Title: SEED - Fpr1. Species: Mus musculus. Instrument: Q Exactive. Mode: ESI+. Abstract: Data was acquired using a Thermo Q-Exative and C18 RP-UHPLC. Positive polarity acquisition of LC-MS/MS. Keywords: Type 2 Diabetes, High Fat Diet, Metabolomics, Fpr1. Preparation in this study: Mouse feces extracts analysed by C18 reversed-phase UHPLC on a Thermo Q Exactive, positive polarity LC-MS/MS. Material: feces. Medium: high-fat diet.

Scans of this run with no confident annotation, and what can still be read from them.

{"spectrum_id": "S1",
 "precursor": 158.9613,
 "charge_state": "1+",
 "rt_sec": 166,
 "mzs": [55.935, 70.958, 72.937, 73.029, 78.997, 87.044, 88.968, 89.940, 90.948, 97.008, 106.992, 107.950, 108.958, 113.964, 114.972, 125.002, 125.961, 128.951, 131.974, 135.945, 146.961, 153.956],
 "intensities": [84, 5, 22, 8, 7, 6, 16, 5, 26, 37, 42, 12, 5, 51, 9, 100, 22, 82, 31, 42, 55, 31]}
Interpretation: Likely inorganic or metal-containing ion.

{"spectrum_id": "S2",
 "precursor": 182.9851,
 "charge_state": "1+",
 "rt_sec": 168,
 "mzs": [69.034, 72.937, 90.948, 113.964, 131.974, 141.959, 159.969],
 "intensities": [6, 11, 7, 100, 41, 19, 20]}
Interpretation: Likely inorganic or metal-containing ion.

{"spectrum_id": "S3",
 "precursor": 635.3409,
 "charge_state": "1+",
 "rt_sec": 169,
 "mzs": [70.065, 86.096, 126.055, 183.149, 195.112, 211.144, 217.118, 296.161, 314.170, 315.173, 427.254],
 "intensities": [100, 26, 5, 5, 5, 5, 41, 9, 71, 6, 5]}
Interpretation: C30H47N6O9+; most likely C30H46N6O9 as [M+H]+. No structure assigned.
Assigned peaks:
- m/z 427.254 C20H35N4O6+
- m/z 314.170 C14H24N3O5+
- m/z 296.161 C14H22N3O4+
- m/z 217.118 C9H17N2O4+
- m/z 211.144 C11H19N2O2+
- m/z 195.112 C10H15N2O2+
- m/z 183.149 C10H19N2O+
- m/z 126.055 C6H8NO2+
- m/z 86.096 C5H12N+
- m/z 70.065 C4H8N+
Possible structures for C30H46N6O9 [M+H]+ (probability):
- CC(C)CC(NC(=O)C1CCCN1C(=O)C1CCC(=O)N1)C(=O)N1CCCC1C(=O)N1CCCC1C(=O)NC(C(=O)O)C(C)O (in silico): 0.12
- none of these: 0.88

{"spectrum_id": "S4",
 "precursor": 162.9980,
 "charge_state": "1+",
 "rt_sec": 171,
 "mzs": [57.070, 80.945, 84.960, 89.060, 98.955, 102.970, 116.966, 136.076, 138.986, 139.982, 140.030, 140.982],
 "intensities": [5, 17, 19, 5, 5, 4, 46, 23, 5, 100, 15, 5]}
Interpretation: Likely inorganic or metal-containing ion.

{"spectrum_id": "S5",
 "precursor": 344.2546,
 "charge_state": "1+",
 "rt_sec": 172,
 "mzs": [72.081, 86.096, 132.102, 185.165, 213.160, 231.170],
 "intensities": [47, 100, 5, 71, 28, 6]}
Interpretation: Tentatively Val-Leu-Ile, CCC(C)C(NC(=O)C(CC(C)C)NC(=O)C(N)C(C)C)C(=O)O or a related isomer (C17H33N3O4, [M+H]+).
Assigned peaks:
- m/z 231.170 C11H23N2O3+
- m/z 213.160 C11H21N2O2+
- m/z 185.165 C10H21N2O+
- m/z 132.102 C6H14NO2+
- m/z 86.096 C5H12N+
- m/z 72.081 C4H10N+
Possible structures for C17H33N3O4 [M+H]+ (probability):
- Val-Ile-Ile, CCC(C)C(NC(=O)C(NC(=O)C(N)C(C)C)C(C)CC)C(=O)O: 0.06
- Val-Ile-Leu, CCC(C)C(NC(=O)C(N)C(C)C)C(=O)NC(CC(C)C)C(=O)O: 0.04
- Val-Leu-Ile, CCC(C)C(NC(=O)C(CC(C)C)NC(=O)C(N)C(C)C)C(=O)O: 0.03
- none of these: 0.87

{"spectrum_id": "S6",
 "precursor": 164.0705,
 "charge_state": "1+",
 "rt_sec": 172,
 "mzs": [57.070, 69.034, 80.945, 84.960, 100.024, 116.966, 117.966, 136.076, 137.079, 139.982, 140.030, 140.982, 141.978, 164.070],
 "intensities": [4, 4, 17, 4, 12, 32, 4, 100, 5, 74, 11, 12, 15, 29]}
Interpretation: Ion formula C9H10NO2+; adduct and structure open. Another ion of the same compound would help confirm this. Some main peaks are unassigned, so the spectrum may be mixed.

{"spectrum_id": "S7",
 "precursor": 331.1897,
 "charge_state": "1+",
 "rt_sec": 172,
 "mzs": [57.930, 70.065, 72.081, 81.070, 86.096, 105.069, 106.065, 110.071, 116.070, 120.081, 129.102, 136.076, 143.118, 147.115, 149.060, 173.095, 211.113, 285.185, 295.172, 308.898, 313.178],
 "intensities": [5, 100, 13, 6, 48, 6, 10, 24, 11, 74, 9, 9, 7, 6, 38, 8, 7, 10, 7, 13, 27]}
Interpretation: Precursor loses H2O to 313.178, CH2O2 to 285.185. Fragments with one fitting formula: 143.118 C7H15N2O+, 136.076 C8H10NO+, 120.081 C8H10N+, 116.070 C5H10NO2+, 110.071 C5H8N3+, 106.065 C7H8N+, 105.069 C8H9+, 86.096 C5H12N+, 81.070 C6H9+, 72.081 C4H10N+, 70.065 C4H8N+. Commonly read as 120.081 (phenylalanine immonium), 110.071 (histidine immonium), 86.096 (leucine or isoleucine immonium), though other structures fit.

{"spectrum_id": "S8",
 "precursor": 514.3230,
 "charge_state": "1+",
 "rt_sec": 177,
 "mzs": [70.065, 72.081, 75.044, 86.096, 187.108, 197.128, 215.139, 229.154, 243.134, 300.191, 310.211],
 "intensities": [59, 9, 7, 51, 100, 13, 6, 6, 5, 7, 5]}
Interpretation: Best ion formula, uncertain: C24H44N5O7+.
Assigned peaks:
- m/z 310.211 C16H28N3O3+
- m/z 300.191 C14H26N3O4+
- m/z 243.134 C11H19N2O4+
- m/z 229.154 C11H21N2O3+
- m/z 215.139 C10H19N2O3+
- m/z 197.128 C10H17N2O2+
- m/z 187.108 C8H15N2O3+
- m/z 86.096 C5H12N+
- m/z 75.044 C3H7O2+
- m/z 72.081 C4H10N+
- m/z 70.065 C4H8N+

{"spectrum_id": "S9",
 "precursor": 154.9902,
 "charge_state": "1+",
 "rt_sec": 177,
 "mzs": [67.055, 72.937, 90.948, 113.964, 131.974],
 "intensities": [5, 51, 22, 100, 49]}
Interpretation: Likely inorganic or metal-containing ion.

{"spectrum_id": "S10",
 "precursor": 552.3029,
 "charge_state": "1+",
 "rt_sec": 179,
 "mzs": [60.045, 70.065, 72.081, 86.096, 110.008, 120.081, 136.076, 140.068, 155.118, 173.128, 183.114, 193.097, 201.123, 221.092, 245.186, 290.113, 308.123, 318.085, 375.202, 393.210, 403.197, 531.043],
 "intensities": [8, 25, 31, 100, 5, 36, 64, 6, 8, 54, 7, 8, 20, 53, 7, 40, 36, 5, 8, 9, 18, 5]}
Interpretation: Fragments with one fitting formula: 155.118 C8H15N2O+, 136.076 C8H10NO+, 120.081 C8H10N+, 86.096 C5H12N+, 72.081 C4H10N+, 70.065 C4H8N+, 60.045 C2H6NO+. Commonly read as 136.076 (tyrosine immonium), 120.081 (phenylalanine immonium), 86.096 (leucine or isoleucine immonium), though other structures fit. Formula candidates: C26H42N5O8+ (score 0.10, explains 95%).

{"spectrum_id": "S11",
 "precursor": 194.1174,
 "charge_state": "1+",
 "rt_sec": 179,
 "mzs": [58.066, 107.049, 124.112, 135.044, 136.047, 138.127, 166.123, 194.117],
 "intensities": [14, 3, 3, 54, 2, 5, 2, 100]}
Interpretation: [M]+ of C11H16NO2; best candidate, uncertain: (4-carboxyphenyl)methyl-trimethylazanium, C[N+](C)(C)Cc1ccc(C(=O)O)cc1.
Assigned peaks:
- m/z 194.117 C11H16NO2+ precursor
- m/z 166.123 C10H16NO+
- m/z 138.127 C9H16N+
- m/z 135.044 C8H7O2+
- m/z 124.112 C8H14N+
- m/z 107.049 C7H7O+
- m/z 58.066 C3H8N+
Possible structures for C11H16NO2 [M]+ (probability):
- (4-carboxyphenyl)methyl-trimethylazanium, C[N+](C)(C)Cc1ccc(C(=O)O)cc1: 0.56
- (3-carboxyphenyl)methyl-trimethylazanium, C[N+](C)(C)Cc1cccc(C(=O)O)c1: 0.06
- none of these: 0.38

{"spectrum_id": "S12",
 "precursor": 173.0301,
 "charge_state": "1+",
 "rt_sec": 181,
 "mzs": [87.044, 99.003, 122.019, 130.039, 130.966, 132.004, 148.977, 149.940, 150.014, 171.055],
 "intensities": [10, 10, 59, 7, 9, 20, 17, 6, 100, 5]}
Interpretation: Likely inorganic or metal-containing ion. A better scan would help confirm this.

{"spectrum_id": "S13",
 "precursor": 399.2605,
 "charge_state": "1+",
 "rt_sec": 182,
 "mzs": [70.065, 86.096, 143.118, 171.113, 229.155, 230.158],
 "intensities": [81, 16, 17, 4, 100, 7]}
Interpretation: Tentatively CCC(C)C(NC(=O)C1CCCN1C(=O)C(NC(=O)C(C)N)C(C)C)C(=O)O or a related isomer (C19H34N4O5, [M+H]+).
Assigned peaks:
- m/z 229.155 C11H21N2O3+
- m/z 171.113 C8H15N2O2+
- m/z 143.118 C7H15N2O+
- m/z 86.096 C5H12N+
- m/z 70.065 C4H8N+
Possible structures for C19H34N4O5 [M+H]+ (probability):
- CCC(C)C(NC(=O)C1CCCN1C(=O)C(NC(=O)C(C)N)C(C)C)C(=O)O: 0.36
- CC(C)CC(NC(=O)C1CCCN1C(=O)C(NC(=O)C(C)N)C(C)C)C(=O)O (in silico): 0.03
- none of these: 0.61

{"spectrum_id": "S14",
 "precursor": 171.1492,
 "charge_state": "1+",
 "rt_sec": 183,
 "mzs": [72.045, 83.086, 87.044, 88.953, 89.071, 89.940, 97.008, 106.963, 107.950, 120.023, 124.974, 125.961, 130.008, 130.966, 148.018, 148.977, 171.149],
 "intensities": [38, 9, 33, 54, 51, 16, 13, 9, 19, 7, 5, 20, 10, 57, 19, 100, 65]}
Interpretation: C9H19N2O+; most likely C9H18N2O as [M+H]+. No structure assigned. Some main peaks are unassigned, so the spectrum may be mixed.

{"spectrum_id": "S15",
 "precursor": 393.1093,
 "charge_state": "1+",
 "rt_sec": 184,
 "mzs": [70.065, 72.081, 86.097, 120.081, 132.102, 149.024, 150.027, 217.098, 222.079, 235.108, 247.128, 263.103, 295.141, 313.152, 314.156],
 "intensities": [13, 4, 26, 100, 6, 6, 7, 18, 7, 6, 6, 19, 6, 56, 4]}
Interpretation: Precursor loses SO3 to 313.152. Fragments with one fitting formula: 132.102 C6H14NO2+, 120.081 C8H10N+, 86.097 C5H12N+, 70.065 C4H8N+. Commonly read as 120.081 (phenylalanine immonium), 86.097 (leucine or isoleucine immonium), though other structures fit.

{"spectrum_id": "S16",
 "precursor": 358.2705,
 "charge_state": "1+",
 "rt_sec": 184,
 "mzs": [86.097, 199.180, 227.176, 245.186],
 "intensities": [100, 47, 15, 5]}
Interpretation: C18H36N3O4+; most likely C18H35N3O4 as [M+H]+. No structure assigned.
Assigned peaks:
- m/z 245.186 C12H25N2O3+
- m/z 227.176 C12H23N2O2+
- m/z 199.180 C11H23N2O+
- m/z 86.097 C5H12N+
Possible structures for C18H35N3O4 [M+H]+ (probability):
- Leu-leu-leu, CC(C)CC(N)C(=O)NC(CC(C)C)C(=O)NC(CC(C)C)C(=O)O: 0.15
- Ile-Ile-Ile, CCC(C)C(N)C(=O)NC(C(=O)NC(C(=O)O)C(C)CC)C(C)CC: 0.04
- none of these: 0.81

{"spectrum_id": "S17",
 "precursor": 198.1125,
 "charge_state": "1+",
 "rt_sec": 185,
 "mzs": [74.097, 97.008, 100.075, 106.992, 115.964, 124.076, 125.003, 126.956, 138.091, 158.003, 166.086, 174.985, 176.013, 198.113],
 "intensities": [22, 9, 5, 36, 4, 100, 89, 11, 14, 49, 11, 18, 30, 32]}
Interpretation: Best ion formula, uncertain: C10H16NO3+. Some main peaks are unassigned, so the spectrum may be mixed.

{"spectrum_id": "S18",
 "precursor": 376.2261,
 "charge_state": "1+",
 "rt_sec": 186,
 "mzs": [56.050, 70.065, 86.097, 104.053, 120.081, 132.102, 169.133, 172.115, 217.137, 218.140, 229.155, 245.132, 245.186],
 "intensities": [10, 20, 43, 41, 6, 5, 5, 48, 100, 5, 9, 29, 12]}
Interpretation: Tentatively Leu-Ile-Met, CCC(C)C(NC(=O)C(N)CC(C)C)C(=O)NC(CCSC)C(=O)O or a related isomer (C17H33N3O4S, [M+H]+). A better scan would help confirm this.
Assigned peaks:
- m/z 245.186 C12H25N2O3+
- m/z 245.132 C11H21N2O2S+
- m/z 229.155 C11H21N2O3+
- m/z 217.137 C10H21N2OS+
- m/z 172.115 C9H18NS+
- m/z 169.133 C9H17N2O+
- m/z 132.102 C6H14NO2+
- m/z 120.081 C8H10N+
- m/z 104.053 C4H10NS+
- m/z 86.097 C5H12N+
- m/z 70.065 C4H8N+
- m/z 56.050 C3H6N+

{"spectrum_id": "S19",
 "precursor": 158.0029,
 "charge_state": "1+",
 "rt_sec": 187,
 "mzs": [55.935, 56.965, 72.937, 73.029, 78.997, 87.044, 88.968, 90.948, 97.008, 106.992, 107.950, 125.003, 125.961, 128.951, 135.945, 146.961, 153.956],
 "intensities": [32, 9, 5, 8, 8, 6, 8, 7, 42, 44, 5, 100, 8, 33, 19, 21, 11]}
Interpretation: Unknown.

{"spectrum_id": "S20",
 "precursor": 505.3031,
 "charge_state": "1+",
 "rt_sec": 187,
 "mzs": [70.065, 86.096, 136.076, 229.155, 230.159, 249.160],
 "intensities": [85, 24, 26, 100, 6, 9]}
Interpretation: Tentatively CCC(C)C(NC(=O)C1CCCN1C(=O)C(NC(=O)C(N)Cc1ccc(O)cc1)C(C)CC)C(=O)O or a related isomer (C26H40N4O6, [M+H]+).
Assigned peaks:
- m/z 249.160 C14H21N2O2+
- m/z 229.155 C11H21N2O3+
- m/z 136.076 C8H10NO+
- m/z 86.096 C5H12N+
- m/z 70.065 C4H8N+

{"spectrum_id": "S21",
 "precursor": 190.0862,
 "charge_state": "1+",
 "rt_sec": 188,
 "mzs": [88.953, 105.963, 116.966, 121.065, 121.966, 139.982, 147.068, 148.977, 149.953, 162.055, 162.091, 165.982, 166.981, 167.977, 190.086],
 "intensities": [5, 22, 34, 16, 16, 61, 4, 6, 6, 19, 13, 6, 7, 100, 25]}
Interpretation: Best ion formula, uncertain: C11H12NO2+. A better scan would help confirm this. Some main peaks are unassigned, so the spectrum may be mixed.

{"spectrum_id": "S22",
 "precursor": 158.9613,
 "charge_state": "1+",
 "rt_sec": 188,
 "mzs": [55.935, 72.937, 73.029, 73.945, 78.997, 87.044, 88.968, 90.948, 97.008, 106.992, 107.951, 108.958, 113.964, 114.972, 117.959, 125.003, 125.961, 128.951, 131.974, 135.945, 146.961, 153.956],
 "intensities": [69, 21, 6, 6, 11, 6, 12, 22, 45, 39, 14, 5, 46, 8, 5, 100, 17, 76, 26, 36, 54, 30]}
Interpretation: Likely inorganic or metal-containing ion.
